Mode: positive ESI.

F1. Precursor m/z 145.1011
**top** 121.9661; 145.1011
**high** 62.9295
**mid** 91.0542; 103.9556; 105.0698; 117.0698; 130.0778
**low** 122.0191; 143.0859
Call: Ion formula C11H13+; adduct and structure open. This scan alone may not settle the call. Some main peaks are unassigned, so the spectrum may be mixed. RT 458 s.

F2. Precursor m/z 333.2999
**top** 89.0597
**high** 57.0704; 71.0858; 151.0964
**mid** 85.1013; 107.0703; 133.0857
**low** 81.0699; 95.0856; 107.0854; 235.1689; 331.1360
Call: [M+H]+ of C19H40O4; a weak lead is 2-[2-(2-tridecoxyethoxy)ethoxy]ethanol, CCCCCCCCCCCCCOCCOCCOCCO or something close to it. (p = 0.64). RT 453 s.
Candidates for C19H40O4 [M+H]+, with the chance of each: 2-[2-(2-tridecoxyethoxy)ethoxy]ethanol, CCCCCCCCCCCCCOCCOCCOCCO (0.64); 2-[2-[2-(11-methyldodecoxy)ethoxy]ethoxy]ethanol, CC(C)CCCCCCCCCCOCCOCCOCCO (0.04); none of these (0.32)
Peak formulas, by exact mass: 151.0964 C6H15O4+; 107.0703 C4H11O3+; 85.1013 C6H13+; 71.0858 C5H11+; 57.0704 C4H9+

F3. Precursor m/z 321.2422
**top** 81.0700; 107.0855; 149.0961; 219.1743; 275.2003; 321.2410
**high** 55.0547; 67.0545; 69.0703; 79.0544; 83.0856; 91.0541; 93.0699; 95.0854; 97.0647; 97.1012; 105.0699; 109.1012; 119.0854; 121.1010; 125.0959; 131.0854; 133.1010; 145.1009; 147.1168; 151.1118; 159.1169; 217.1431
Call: A weak lead: FA 18:4;O ethyl ester, C20H32O3, [M+H]+. (p = 0.60). RT 453 s.
Peak formulas, by exact mass: 321.2410 C20H33O3+ (precursor); 275.2003 C18H27O2+; 219.1743 C15H23O+; 159.1169 C12H15+; 151.1118 C10H15O+; 149.0961 C10H13O+; 147.1168 C11H15+; 145.1009 C11H13+; 133.1010 C10H13+; 131.0854 C10H11+; 125.0959 C8H13O+; 119.0854 C9H11+; 109.1012 C8H13+; 107.0855 C8H11+; 105.0699 C8H9+; 97.1012 C7H13+; 97.0647 C6H9O+; 95.0854 C7H11+; 93.0699 C7H9+; 91.0541 C7H7+; 83.0856 C6H11+; 81.0700 C6H9+; 79.0544 C6H7+; 69.0703 C5H9+; 67.0545 C5H7+; 55.0547 C4H7+

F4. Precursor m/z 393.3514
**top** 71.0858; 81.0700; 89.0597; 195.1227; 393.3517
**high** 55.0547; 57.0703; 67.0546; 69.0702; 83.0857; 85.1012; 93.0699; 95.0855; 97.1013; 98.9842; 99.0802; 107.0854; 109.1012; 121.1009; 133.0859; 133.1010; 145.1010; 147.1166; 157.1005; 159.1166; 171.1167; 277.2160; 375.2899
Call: Ion formula probably C29H45+. This scan alone may not settle the call. (p = 0.85). RT 453 s.
Peak formulas, by exact mass: 393.3517 C29H45+ (precursor); 171.1167 C13H15+; 159.1166 C12H15+; 157.1005 C12H13+; 147.1166 C11H15+; 145.1010 C11H13+; 133.1010 C10H13+; 109.1012 C8H13+; 107.0854 C8H11+; 97.1013 C7H13+; 95.0855 C7H11+; 93.0699 C7H9+; 85.1012 C6H13+; 83.0857 C6H11+; 81.0700 C6H9+; 71.0858 C5H11+; 69.0702 C5H9+; 67.0546 C5H7+; 57.0703 C4H9+; 55.0547 C4H7+

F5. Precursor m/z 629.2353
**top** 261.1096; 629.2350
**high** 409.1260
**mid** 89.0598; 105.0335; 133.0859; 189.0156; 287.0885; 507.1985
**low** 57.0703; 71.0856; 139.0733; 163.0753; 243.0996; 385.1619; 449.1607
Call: Likely formula C34H38O10 ([M+Na]+, ion C34H38NaO10+). (p = 0.82). RT 452 s.
Peak formulas, by exact mass: 629.2350 C34H38NaO10+ (precursor); 507.1985 C27H32NaO8+; 409.1260 C21H22NaO7+; 287.0885 C14H16NaO5+; 261.1096 C13H18NaO4+; 189.0156 C8H6NaO4+; 105.0335 C7H5O+

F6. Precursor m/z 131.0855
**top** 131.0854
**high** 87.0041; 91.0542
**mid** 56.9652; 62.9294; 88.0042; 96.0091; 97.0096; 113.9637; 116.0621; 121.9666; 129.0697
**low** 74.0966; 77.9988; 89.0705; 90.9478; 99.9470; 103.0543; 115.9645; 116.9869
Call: Ion formula C10H11+; adduct and structure open. RT 460 s.

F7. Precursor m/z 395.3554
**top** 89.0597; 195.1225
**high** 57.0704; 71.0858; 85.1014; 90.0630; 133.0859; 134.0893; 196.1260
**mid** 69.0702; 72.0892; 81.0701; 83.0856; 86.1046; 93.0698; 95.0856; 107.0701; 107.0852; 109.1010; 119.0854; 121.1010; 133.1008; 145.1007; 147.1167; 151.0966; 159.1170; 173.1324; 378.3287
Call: Losses from the precursor: NH3 to 378.3287. Low-mass fragments fit 173.1324 C13H17+, 159.1170 C12H15+, 151.0966 C6H15O4+, 147.1167 C11H15+, 145.1007 C11H13+, 133.1008 C10H13+, 133.0859 C6H13O3+, 119.0854 C9H11+, 109.1010 C8H13+, 107.0852 C8H11+, 107.0701 C4H11O3+, 95.0856 C7H11+, 93.0698 C7H9+, 89.0597 C4H9O2+, 85.1014 C6H13+, 83.0856 C6H11+, 81.0701 C6H9+, 71.0858 C5H11+, 69.0702 C5H9+, 57.0704 C4H9+. Often a marker: 133.0859 (polyethylene glycol unit), 89.0597 (polyethylene glycol unit); isomers are possible. RT 450 s.

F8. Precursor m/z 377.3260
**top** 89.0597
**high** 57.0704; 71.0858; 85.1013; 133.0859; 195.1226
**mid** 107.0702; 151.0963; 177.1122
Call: [M+H]+ of C21H44O5; a weak lead is 2-[2-[2-(2-tridecoxyethoxy)ethoxy]ethoxy]ethanol, CCCCCCCCCCCCCOCCOCCOCCOCCO or something close to it. Class: Organooxygen compounds. (p = 0.58). RT 447 s.
Candidates for C21H44O5 [M+H]+, with the chance of each: 2-[2-[2-(2-tridecoxyethoxy)ethoxy]ethoxy]ethanol, CCCCCCCCCCCCCOCCOCCOCCOCCO (0.58); none of these (0.42)
Peak formulas, by exact mass: 195.1226 C8H19O5+; 151.0963 C6H15O4+; 107.0702 C4H11O3+; 85.1013 C6H13+; 71.0858 C5H11+; 57.0704 C4H9+

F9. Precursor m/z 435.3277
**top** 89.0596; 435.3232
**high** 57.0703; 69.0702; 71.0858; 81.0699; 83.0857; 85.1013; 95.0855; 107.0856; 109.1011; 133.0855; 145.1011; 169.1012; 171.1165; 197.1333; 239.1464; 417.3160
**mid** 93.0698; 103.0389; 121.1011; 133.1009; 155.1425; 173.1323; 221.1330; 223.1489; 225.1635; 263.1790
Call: Losses from the precursor: H2O to 417.3160. Low-mass fragments fit 173.1323 C13H17+, 171.1165 C13H15+, 169.1012 C13H13+, 145.1011 C11H13+, 133.1009 C10H13+, 133.0855 C6H13O3+, 109.1011 C8H13+, 107.0856 C8H11+, 103.0389 C4H7O3+, 95.0855 C7H11+, 93.0698 C7H9+, 89.0596 C4H9O2+, 85.1013 C6H13+, 83.0857 C6H11+, 81.0699 C6H9+, 71.0858 C5H11+, 69.0702 C5H9+, 57.0703 C4H9+. Often a marker: 133.0855 (polyethylene glycol unit), 89.0596 (polyethylene glycol unit); isomers are possible. RT 451 s.

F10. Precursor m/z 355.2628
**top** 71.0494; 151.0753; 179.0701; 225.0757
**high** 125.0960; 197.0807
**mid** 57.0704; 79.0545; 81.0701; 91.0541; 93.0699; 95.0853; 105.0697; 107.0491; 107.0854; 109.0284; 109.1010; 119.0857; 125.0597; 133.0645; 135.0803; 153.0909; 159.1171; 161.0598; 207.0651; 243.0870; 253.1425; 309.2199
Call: Ion formula C24H35O2+; adduct and structure open. This scan alone may not settle the call. RT 459 s.

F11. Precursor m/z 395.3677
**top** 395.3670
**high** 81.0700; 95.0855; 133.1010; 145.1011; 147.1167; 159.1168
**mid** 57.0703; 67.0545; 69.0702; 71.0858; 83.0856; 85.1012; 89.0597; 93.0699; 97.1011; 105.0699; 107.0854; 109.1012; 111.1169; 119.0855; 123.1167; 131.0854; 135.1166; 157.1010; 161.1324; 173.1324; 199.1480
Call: Likely formula C29H50O2 ([M+H-2H2O]+, ion C29H47+). Class: Steroids and steroid derivatives. (p = 0.86). RT 456 s.
Peak formulas, by exact mass: 395.3670 C29H47+ (precursor); 199.1480 C15H19+; 173.1324 C13H17+; 161.1324 C12H17+; 159.1168 C12H15+; 157.1010 C12H13+; 147.1167 C11H15+; 145.1011 C11H13+; 135.1166 C10H15+; 133.1010 C10H13+; 131.0854 C10H11+; 123.1167 C9H15+; 119.0855 C9H11+; 111.1169 C8H15+; 109.1012 C8H13+; 107.0854 C8H11+; 105.0699 C8H9+; 97.1011 C7H13+; 95.0855 C7H11+; 93.0699 C7H9+; 85.1012 C6H13+; 83.0856 C6H11+; 81.0700 C6H9+; 71.0858 C5H11+; 69.0702 C5H9+; 67.0545 C5H7+; 57.0703 C4H9+

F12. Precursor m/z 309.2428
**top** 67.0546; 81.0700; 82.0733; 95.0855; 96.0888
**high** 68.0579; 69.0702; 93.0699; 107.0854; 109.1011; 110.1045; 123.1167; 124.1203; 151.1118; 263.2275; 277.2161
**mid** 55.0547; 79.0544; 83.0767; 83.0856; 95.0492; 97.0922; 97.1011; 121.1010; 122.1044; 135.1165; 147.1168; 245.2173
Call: A weak lead: FA 18:3;O methyl ester, C19H32O3, [M+H]+. (p = 0.51). RT 458 s.
Peak formulas, by exact mass: 277.2161 C18H29O2+; 151.1118 C10H15O+; 147.1168 C11H15+; 135.1165 C10H15+; 123.1167 C9H15+; 109.1011 C8H13+; 107.0854 C8H11+; 97.1011 C7H13+; 95.0855 C7H11+; 95.0492 C6H7O+; 93.0699 C7H9+; 83.0856 C6H11+; 81.0700 C6H9+; 79.0544 C6H7+; 69.0702 C5H9+; 67.0546 C5H7+; 55.0547 C4H7+

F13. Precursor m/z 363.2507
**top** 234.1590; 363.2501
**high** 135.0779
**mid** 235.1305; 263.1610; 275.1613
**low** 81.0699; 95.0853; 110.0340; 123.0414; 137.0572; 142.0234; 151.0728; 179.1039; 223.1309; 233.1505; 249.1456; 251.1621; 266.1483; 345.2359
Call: Likely formula C20H36O4 ([M+Na]+, ion C20H36NaO4+). (p = 0.89). RT 462 s.
Peak formulas, by exact mass: 363.2501 C20H36NaO4+ (precursor); 275.1613 C15H24NaO3+; 263.1610 C14H24NaO3+; 249.1456 C13H22NaO3+; 235.1305 C12H20NaO3+; 223.1309 C11H20NaO3+; 135.0779 C7H12NaO+; 123.0414 C5H8NaO2+

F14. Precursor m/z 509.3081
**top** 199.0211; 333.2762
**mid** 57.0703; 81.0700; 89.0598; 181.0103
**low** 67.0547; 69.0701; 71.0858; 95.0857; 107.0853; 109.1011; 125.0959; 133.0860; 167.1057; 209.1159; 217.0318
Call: Ion formula probably C26H46NaO8+. Another ion of the same compound would help confirm this. (p = 0.74). RT 461 s.
Peak formulas, by exact mass: 333.2762 C20H38NaO2+; 199.0211 C6H8NaO6+; 181.0103 C6H6NaO5+; 89.0598 C4H9O2+; 81.0700 C6H9+; 57.0703 C4H9+

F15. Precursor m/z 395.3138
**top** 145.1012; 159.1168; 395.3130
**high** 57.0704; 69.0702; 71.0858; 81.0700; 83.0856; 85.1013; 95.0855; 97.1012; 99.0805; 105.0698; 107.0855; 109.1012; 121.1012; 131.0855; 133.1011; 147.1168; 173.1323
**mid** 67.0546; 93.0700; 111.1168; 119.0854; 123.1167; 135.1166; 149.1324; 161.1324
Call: Ion formula probably C27H40NO+. What was isolated is the M+1 isotope of that ion. (p = 0.74). RT 464 s.

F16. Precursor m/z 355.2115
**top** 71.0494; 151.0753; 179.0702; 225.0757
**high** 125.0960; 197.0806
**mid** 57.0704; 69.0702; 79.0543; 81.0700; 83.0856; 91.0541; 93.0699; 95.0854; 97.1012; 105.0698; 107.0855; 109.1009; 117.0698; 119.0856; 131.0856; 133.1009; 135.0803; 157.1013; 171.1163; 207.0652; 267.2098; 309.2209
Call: Likely formula C19H30O6 ([M+H]+, ion C19H31O6+). (p = 0.80). RT 462 s.
Peak formulas, by exact mass: 225.0757 C11H13O5+; 197.0806 C10H13O4+; 179.0702 C10H11O3+; 171.1163 C13H15+; 157.1013 C12H13+; 151.0753 C9H11O2+; 135.0803 C9H11O+; 133.1009 C10H13+; 131.0856 C10H11+; 125.0960 C8H13O+; 119.0856 C9H11+; 117.0698 C9H9+; 109.1009 C8H13+; 107.0855 C8H11+; 105.0698 C8H9+; 97.1012 C7H13+; 95.0854 C7H11+; 93.0699 C7H9+; 91.0541 C7H7+; 83.0856 C6H11+; 81.0700 C6H9+; 79.0543 C6H7+; 71.0494 C4H7O+; 69.0702 C5H9+; 57.0704 C4H9+

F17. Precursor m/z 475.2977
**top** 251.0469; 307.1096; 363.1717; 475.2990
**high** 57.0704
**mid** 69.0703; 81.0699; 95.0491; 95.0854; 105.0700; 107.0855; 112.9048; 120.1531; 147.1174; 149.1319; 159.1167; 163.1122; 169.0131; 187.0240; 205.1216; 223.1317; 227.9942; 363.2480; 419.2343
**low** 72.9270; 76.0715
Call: Tentatively bis(2,4-ditert-butylphenyl) hydrogen phosphate, CC(C)(C)c1ccc(OP(=O)(O)Oc2ccc(C(C)(C)C)cc2C(C)(C)C)c(C(C)(C)C)c1 (C28H43O4P, [M+H]+). (p = 0.56). RT 454 s.
Candidates for C28H43O4P [M+H]+, with the chance of each: bis(2,4-ditert-butylphenyl) hydrogen phosphate, CC(C)(C)c1ccc(OP(=O)(O)Oc2ccc(C(C)(C)C)cc2C(C)(C)C)c(C(C)(C)C)c1 (0.56); none of these (0.44)
Peak formulas, by exact mass: 475.2990 C28H44O4P+ (precursor); 419.2343 C24H36O4P+; 363.1717 C20H28O4P+; 307.1096 C16H20O4P+; 251.0469 C12H12O4P+; 163.1122 C11H15O+; 159.1167 C12H15+; 149.1319 C11H17+; 147.1174 C11H15+; 107.0855 C8H11+; 105.0700 C8H9+; 95.0854 C7H11+; 95.0491 C6H7O+; 81.0699 C6H9+; 69.0703 C5H9+; 57.0704 C4H9+

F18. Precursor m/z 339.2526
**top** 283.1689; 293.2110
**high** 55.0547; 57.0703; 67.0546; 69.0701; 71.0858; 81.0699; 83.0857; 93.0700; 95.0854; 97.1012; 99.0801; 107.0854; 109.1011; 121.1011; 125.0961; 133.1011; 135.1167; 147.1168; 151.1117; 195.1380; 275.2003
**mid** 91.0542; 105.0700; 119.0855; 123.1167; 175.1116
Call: Likely formula C20H34O4 ([M+H]+, ion C20H35O4+). This scan alone may not settle the call. (p = 0.81). RT 463 s.
Peak formulas, by exact mass: 293.2110 C18H29O3+; 275.2003 C18H27O2+; 195.1380 C12H19O2+; 175.1116 C12H15O+; 151.1117 C10H15O+; 147.1168 C11H15+; 135.1167 C10H15+; 133.1011 C10H13+; 125.0961 C8H13O+; 123.1167 C9H15+; 119.0855 C9H11+; 109.1011 C8H13+; 107.0854 C8H11+; 105.0700 C8H9+; 99.0801 C6H11O+; 97.1012 C7H13+; 95.0854 C7H11+; 93.0700 C7H9+; 91.0542 C7H7+; 83.0857 C6H11+; 81.0699 C6H9+; 71.0858 C5H11+; 69.0701 C5H9+; 67.0546 C5H7+; 57.0703 C4H9+; 55.0547 C4H7+

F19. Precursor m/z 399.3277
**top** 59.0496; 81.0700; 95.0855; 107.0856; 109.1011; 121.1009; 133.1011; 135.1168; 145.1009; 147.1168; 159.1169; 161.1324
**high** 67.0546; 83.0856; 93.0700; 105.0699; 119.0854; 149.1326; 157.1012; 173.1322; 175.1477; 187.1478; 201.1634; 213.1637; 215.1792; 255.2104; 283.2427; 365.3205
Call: Ion formula probably C27H43O2+. (p = 0.80). RT 466 s.
Peak formulas, by exact mass: 283.2427 C21H31+; 255.2104 C19H27+; 215.1792 C16H23+; 213.1637 C16H21+; 201.1634 C15H21+; 187.1478 C14H19+; 175.1477 C13H19+; 173.1322 C13H17+; 161.1324 C12H17+; 159.1169 C12H15+; 157.1012 C12H13+; 149.1326 C11H17+; 147.1168 C11H15+; 145.1009 C11H13+; 135.1168 C10H15+; 133.1011 C10H13+; 119.0854 C9H11+; 109.1011 C8H13+; 107.0856 C8H11+; 105.0699 C8H9+; 95.0855 C7H11+; 93.0700 C7H9+; 83.0856 C6H11+; 81.0700 C6H9+; 67.0546 C5H7+; 59.0496 C3H7O+

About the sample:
Source given for the study: environmental samples
Instrument: Q Exactive
Study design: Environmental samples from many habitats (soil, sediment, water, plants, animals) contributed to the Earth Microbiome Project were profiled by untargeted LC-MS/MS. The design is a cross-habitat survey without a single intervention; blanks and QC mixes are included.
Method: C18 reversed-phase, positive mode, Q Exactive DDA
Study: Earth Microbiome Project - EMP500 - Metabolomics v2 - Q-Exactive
